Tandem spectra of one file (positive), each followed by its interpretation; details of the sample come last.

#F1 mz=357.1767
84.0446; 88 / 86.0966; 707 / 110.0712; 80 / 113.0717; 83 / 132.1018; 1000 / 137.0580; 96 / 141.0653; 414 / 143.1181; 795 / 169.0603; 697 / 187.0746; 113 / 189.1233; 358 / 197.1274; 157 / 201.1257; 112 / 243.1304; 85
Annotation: Likely formula C15H24N4O6 ([M+H]+, ion C15H25N4O6+). RT 2.7 min.
Assigned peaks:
- 84.0446 C4H6NO+
- 86.0966 C5H12N+
- 110.0712 C5H8N3+
- 113.0717 C5H9N2O+
- 132.1018 C6H14NO2+
- 141.0653 C6H9N2O2+
- 143.1181 C7H15N2O+
- 169.0603 C7H9N2O3+
- 187.0746 C12H11O2+
- 189.1233 C8H17N2O3+
- 197.1274 C10H17N2O2+
- 243.1304 C6H19N4O6+

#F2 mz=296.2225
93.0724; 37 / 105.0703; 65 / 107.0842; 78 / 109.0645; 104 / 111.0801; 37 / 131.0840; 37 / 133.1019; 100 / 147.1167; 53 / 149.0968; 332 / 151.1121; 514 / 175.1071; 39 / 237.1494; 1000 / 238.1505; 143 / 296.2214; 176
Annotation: Likely formula C17H30NO3 ([M]+, ion C17H30NO3+). RT 2.9 min.
Candidates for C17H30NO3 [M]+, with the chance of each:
- CCC=CCC1C(=O)CCC1CC(=O)OCC[N+](C)(C)C (in silico), p=0.13
- C[N+](C)(C)CCOC(=O)CC12CC3CC(CC(O)(C3)C1)C2 (in silico), p=0.06
- none of these, p=0.81
Assigned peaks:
- 105.0703 C8H9+
- 107.0842 C8H11+
- 109.0645 C7H9O+
- 133.1019 C10H13+
- 147.1167 C11H15+
- 149.0968 C10H13O+
- 151.1121 C10H15O+
- 237.1494 C14H21O3+ (C3H9N lost)
- 296.2214 C17H30NO3+ (precursor)

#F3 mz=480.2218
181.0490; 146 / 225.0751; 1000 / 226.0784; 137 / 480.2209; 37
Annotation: Ranked ion formulas (unconfirmed): C24H34NO9+, score 0.30. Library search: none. RT 3.0 min.

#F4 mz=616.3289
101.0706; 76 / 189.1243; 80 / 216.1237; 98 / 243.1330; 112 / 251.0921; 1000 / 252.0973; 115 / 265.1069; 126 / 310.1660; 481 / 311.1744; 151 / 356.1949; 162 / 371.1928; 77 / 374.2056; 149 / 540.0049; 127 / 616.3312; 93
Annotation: Fragments with one fitting formula: 101.0706 C4H9N2O+. No confident formula. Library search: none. RT 2.6 min.

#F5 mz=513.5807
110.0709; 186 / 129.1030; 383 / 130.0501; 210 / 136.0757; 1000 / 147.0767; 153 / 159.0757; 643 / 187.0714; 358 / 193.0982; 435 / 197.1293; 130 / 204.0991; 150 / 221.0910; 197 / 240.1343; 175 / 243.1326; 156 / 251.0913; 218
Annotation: No confident formula. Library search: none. RT 2.9 min.

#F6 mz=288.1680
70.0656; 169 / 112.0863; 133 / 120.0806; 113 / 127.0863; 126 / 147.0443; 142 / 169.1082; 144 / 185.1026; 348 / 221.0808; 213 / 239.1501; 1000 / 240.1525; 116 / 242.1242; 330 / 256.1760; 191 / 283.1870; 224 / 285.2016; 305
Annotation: Neutral losses: C2H6O to 242.1242. Fragments with one fitting formula: 70.0656 C4H8N+. Commonly read as 70.0656 (proline immonium), though other structures fit. No confident formula. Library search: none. RT 3.0 min.

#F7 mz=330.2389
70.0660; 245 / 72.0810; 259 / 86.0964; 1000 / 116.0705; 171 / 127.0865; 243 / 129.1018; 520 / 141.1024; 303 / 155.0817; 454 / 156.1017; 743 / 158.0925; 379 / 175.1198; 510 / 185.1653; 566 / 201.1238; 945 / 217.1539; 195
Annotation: Fragments with one fitting formula: 116.0705 C5H10NO2+, 86.0964 C5H12N+, 72.0810 C4H10N+, 70.0660 C4H8N+. Commonly read as 86.0964 (leucine or isoleucine immonium), 70.0660 (proline immonium), though other structures fit. Ranked ion formulas (unconfirmed): C16H32N3O4+, score 0.22. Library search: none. RT 3.0 min.

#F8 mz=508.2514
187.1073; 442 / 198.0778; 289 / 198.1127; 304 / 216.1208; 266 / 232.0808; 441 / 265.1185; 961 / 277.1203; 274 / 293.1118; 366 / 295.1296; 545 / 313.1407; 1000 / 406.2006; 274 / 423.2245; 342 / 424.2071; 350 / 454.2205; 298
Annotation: Neutral losses: 3 H2O to 454.2205. No confident formula. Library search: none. RT 2.8 min.

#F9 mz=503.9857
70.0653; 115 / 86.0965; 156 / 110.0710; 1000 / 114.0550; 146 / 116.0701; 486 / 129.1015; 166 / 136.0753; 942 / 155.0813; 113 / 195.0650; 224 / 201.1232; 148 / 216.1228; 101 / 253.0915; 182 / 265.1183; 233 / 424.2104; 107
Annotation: Fragments with one fitting formula: 116.0701 C5H10NO2+, 86.0965 C5H12N+, 70.0653 C4H8N+. Commonly read as 86.0965 (leucine or isoleucine immonium), though other structures fit. No confident formula. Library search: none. RT 3.0 min.

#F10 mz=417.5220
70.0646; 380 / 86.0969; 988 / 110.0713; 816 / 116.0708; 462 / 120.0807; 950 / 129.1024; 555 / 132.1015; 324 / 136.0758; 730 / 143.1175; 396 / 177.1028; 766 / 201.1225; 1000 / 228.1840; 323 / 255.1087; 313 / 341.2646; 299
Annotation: Fragments with one fitting formula: 116.0708 C5H10NO2+, 86.0969 C5H12N+, 70.0646 C4H8N+. Commonly read as 86.0969 (leucine or isoleucine immonium), 70.0646 (proline immonium), though other structures fit. No confident formula. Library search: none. RT 3.0 min.

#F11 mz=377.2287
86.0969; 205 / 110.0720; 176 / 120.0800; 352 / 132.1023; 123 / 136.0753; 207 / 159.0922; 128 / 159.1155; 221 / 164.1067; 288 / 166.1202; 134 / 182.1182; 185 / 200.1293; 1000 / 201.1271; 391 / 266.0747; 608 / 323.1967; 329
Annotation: Likely formula C17H32N2O7 ([M+H]+, ion C17H33N2O7+). This scan alone may not settle the call. RT 2.7 min.
Assigned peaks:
- 86.0969 C5H12N+
- 120.0800 C8H10N+
- 132.1023 C6H14NO2+
- 136.0753 C8H10NO+
- 159.0922 C10H11N2+
- 159.1155 C12H15+
- 164.1067 C10H14NO+
- 182.1182 C10H16NO2+
- 200.1293 C10H18NO3+
- 201.1271 C14H17O+
- 323.1967 C17H27N2O4+ (3 H2O lost)

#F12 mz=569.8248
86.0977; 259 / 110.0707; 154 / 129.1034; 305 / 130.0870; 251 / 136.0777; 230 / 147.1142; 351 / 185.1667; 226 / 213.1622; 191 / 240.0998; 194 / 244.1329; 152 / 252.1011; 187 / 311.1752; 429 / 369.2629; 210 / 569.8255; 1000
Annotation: Fragments with one fitting formula: 86.0977 C5H12N+. Commonly read as 86.0977 (leucine or isoleucine immonium), though other structures fit. No confident formula. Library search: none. RT 2.9 min.

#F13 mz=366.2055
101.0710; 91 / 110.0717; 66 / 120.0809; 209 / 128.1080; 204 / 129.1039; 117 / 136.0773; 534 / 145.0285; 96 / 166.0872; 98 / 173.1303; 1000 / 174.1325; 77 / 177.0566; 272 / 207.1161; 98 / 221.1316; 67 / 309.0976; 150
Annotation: Likely formula C18H27N3O5 ([M+H]+, ion C18H28N3O5+). RT 3.0 min.
Assigned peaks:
- 101.0710 C4H9N2O+
- 110.0717 C5H8N3+
- 120.0809 C8H10N+
- 128.1080 C7H14NO+
- 129.1039 C6H13N2O+
- 145.0285 C9H5O2+
- 166.0872 C9H12NO2+
- 173.1303 C13H17+
- 207.1161 C16H15+
- 221.1316 C17H17+

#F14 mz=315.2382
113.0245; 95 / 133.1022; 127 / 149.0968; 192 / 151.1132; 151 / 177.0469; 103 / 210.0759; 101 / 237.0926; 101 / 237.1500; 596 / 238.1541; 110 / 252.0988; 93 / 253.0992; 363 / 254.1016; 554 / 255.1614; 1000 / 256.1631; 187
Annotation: Fragments with one fitting formula: 113.0245 C5H5O3+. No confident formula. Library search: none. RT 2.9 min.

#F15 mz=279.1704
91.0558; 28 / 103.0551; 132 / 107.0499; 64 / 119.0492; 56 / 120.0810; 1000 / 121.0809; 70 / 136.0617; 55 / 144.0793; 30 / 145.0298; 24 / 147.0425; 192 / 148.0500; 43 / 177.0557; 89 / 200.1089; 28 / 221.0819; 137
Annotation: Tentatively 2-[[(2S)-2-amino-3-phenylpropanoyl]amino]hexanoic acid, CCCCC(NC(=O)C(N)Cc1ccccc1)C(=O)O or a related isomer (C15H22N2O3, [M+H]+). Class: Carboxylic acids and derivatives. RT 2.4 min.
Assigned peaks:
- 103.0551 C8H7+
- 107.0499 C7H7O+
- 119.0492 C8H7O+
- 120.0810 C8H10N+
- 147.0425 C9H7O2+
- 177.0557 C10H9O3+

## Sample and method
Source given for the study: food metagenome
Instrument: maXis
Preparation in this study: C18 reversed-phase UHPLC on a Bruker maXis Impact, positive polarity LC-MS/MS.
Study design: A test dataset of diverse food samples (plant, meat, dairy, fish, processed foods) analysed by untargeted LC-MS/MS for a food ontology and metabolomics workshop. Each run is a different food item; no experimental intervention is designed.
Run details: method: maXis Impact C18 RP-UHPLC positive mode; setting: food; material: dijon mustard
Dataset: GFOP CMI workshop test data
Keywords: CMI workshop
